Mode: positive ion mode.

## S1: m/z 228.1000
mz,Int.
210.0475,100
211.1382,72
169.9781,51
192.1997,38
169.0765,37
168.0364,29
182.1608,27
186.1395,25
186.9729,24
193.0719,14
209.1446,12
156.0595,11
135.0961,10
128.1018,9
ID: No confident match or formula. RT 31.8 min.

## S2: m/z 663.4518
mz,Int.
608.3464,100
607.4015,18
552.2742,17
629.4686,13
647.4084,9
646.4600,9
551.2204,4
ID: Composition C42H64O4P+; not identified further. A better scan would help confirm this. Some main peaks are unassigned, so the spectrum may be mixed. RT 31.8 min.

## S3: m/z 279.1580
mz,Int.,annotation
149.0230,100,C8H5O3+
279.1567,5,C16H23O4+ precursor
ID: C16H23O4+; most likely C16H22O4 as [M+H]+. No structure assigned. Likely class: Benzene and substituted derivatives. Estimated probability 0.78. RT 31.9 min.
Chance of each structure for C16H22O4 [M+H]+: Dibutyl phthalate, CCCCOC(=O)c1ccccc1C(=O)OCCCC, p=0.27 | Diisobutyl phthalate, CC(C)COC(=O)c1ccccc1C(=O)OCC(C)C, p=0.07 | Octyl hydrogen phthalate, CCCCCCCCOC(=O)c1ccccc1C(=O)O, p=0.07 | something else, p=0.59

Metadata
Organism or sample type: Homo sapiens
MS platform: LTQ Velos ETD
Sample: method: LC-MS/MS lipidomics, positive mode; material: blood plasma; clinical group: undiagnosed disease network participant (proband or relative)
Study: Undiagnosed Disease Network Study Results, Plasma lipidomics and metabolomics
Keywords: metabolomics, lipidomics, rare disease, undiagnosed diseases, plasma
